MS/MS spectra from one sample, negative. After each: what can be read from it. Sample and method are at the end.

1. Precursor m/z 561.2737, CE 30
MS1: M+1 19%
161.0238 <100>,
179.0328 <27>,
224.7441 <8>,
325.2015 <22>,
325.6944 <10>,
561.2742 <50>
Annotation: Best ion formula, uncertain: C30H41O10-. A better scan would help confirm this. (p = 0.78). RT = 315 s.
Assigned peaks: m/z 161.0238 C9H5O3-; m/z 325.2015 C18H29O5-; m/z 561.2742 C30H41O10- precursor

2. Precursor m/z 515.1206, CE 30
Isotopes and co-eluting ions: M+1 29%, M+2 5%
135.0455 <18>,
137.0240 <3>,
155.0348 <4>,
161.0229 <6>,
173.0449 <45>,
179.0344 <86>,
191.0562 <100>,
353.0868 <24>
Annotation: [M-H]- of C25H24O12, probably 3,4-di-O-caffeoylquinic acid, O=C(C=Cc1ccc(O)c(O)c1)OC1CC(O)(C(=O)O)CC(O)C1OC(=O)C=Cc1ccc(O)c(O)c1. Likely class: Organooxygen compounds. (p = 0.70). RT = 321 s.
Assigned peaks: m/z 135.0455 C8H7O2- (piece *C=Cc1ccc(O)c(O)c1); m/z 173.0449 C7H9O5-; m/z 179.0344 C9H7O4- caffeate; m/z 191.0562 C7H11O6- quinate; m/z 353.0868 C16H17O9-
Ranked candidates for C25H24O12 [M-H]-: 3,4-di-O-caffeoylquinic acid, O=C(C=Cc1ccc(O)c(O)c1)OC1CC(O)(C(=O)O)CC(O)C1OC(=O)C=Cc1ccc(O)c(O)c1, p=70%; Isochlorogenic acid A, O=C(C=Cc1ccc(O)c(O)c1)OC1CC(O)(C(=O)O)CC(OC(=O)C=Cc2ccc(O)c(O)c2)C1O, p=5%; not listed, p=25%

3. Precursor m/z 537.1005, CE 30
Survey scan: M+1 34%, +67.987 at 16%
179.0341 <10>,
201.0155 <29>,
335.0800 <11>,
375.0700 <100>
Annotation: [M+Na-2H]- of C25H24O12, probably 3,4-di-O-caffeoylquinic acid, O=C(C=Cc1ccc(O)c(O)c1)OC1CC(O)(C(=O)O)CC(O)C1OC(=O)C=Cc1ccc(O)c(O)c1. Likely class: Organooxygen compounds. This ion alone may not settle the call. (p = 0.71). RT = 306 s.
Assigned peaks: m/z 179.0341 C9H7O4- caffeate

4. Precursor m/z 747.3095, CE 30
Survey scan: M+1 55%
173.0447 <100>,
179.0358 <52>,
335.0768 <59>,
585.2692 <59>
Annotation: Best ion formula, uncertain: C34H51O18-. (p = 0.59). RT = 326 s.
Assigned peaks: m/z 173.0447 C7H9O5-; m/z 335.0768 C16H15O8-; m/z 585.2692 C32H41O10-

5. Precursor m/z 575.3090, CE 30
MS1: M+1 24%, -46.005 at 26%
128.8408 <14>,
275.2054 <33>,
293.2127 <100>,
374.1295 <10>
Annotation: Best ion formula, uncertain: C28H47O12-. (p = 0.83). RT = 314 s.
Assigned peaks: m/z 293.2127 C18H29O3-

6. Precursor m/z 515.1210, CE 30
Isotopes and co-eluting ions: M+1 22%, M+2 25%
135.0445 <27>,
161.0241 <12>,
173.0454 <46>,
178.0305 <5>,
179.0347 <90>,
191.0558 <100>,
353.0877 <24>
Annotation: [M-H]- of C25H24O12, probably 3,4-di-O-caffeoylquinic acid, O=C(C=Cc1ccc(O)c(O)c1)OC1CC(O)(C(=O)O)CC(O)C1OC(=O)C=Cc1ccc(O)c(O)c1. Likely class: Organooxygen compounds. (p = 0.70). RT = 331 s.
Assigned peaks: m/z 135.0445 C8H7O2- (piece *C=Cc1ccc(O)c(O)c1); m/z 161.0241 C9H5O3- (piece *C(=O)C=Cc1ccc(O)c(O)c1); m/z 173.0454 C7H9O5-; m/z 179.0347 C9H7O4- caffeate; m/z 191.0558 C7H11O6- quinate; m/z 353.0877 C16H17O9-
Ranked candidates for C25H24O12 [M-H]-: 3,4-di-O-caffeoylquinic acid, O=C(C=Cc1ccc(O)c(O)c1)OC1CC(O)(C(=O)O)CC(O)C1OC(=O)C=Cc1ccc(O)c(O)c1, p=70%; Isochlorogenic acid A, O=C(C=Cc1ccc(O)c(O)c1)OC1CC(O)(C(=O)O)CC(OC(=O)C=Cc2ccc(O)c(O)c2)C1O, p=5%; not listed, p=25%

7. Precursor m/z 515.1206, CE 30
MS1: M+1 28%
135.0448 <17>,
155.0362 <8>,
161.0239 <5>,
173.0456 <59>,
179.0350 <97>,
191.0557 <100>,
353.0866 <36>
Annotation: [M-H]- of C25H24O12, probably 3,4-di-O-caffeoylquinic acid, O=C(C=Cc1ccc(O)c(O)c1)OC1CC(O)(C(=O)O)CC(O)C1OC(=O)C=Cc1ccc(O)c(O)c1. Likely class: Organooxygen compounds. (p = 0.70). RT = 310 s.
Assigned peaks: m/z 135.0448 C8H7O2- (piece *C=Cc1ccc(O)c(O)c1); m/z 161.0239 C9H5O3- (piece *C(=O)C=Cc1ccc(O)c(O)c1); m/z 173.0456 C7H9O5-; m/z 179.0350 C9H7O4- caffeate; m/z 191.0557 C7H11O6- quinate; m/z 353.0866 C16H17O9-
Ranked candidates for C25H24O12 [M-H]-: 3,4-di-O-caffeoylquinic acid, O=C(C=Cc1ccc(O)c(O)c1)OC1CC(O)(C(=O)O)CC(O)C1OC(=O)C=Cc1ccc(O)c(O)c1, p=70%; Isochlorogenic acid A, O=C(C=Cc1ccc(O)c(O)c1)OC1CC(O)(C(=O)O)CC(OC(=O)C=Cc2ccc(O)c(O)c2)C1O, p=5%; not listed, p=25%

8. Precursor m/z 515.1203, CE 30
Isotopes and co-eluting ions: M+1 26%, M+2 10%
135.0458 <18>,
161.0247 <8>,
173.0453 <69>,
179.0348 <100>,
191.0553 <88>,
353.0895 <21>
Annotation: [M-H]- of C25H24O12, probably 3,4-di-O-caffeoylquinic acid, O=C(C=Cc1ccc(O)c(O)c1)OC1CC(O)(C(=O)O)CC(O)C1OC(=O)C=Cc1ccc(O)c(O)c1. Likely class: Organooxygen compounds. (p = 0.70). RT = 341 s.
Assigned peaks: m/z 135.0458 C8H7O2- (piece *C=Cc1ccc(O)c(O)c1); m/z 161.0247 C9H5O3- (piece *C(=O)C=Cc1ccc(O)c(O)c1); m/z 173.0453 C7H9O5-; m/z 179.0348 C9H7O4- caffeate; m/z 191.0553 C7H11O6- quinate
Ranked candidates for C25H24O12 [M-H]-: 3,4-di-O-caffeoylquinic acid, O=C(C=Cc1ccc(O)c(O)c1)OC1CC(O)(C(=O)O)CC(O)C1OC(=O)C=Cc1ccc(O)c(O)c1, p=70%; Isochlorogenic acid A, O=C(C=Cc1ccc(O)c(O)c1)OC1CC(O)(C(=O)O)CC(OC(=O)C=Cc2ccc(O)c(O)c2)C1O, p=5%; not listed, p=25%

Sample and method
Species: Ipomoea batatas
Mass spectrometer: Shimadzu LCMS-9030
Study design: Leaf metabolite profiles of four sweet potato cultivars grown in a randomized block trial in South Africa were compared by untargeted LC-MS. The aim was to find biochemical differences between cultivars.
Sample metadata: material: leaves; strain: Jane; extract: 80% methanol; method: reversed-phase C18, negative mode, Shimadzu LCMS-9030 qTOF
Project: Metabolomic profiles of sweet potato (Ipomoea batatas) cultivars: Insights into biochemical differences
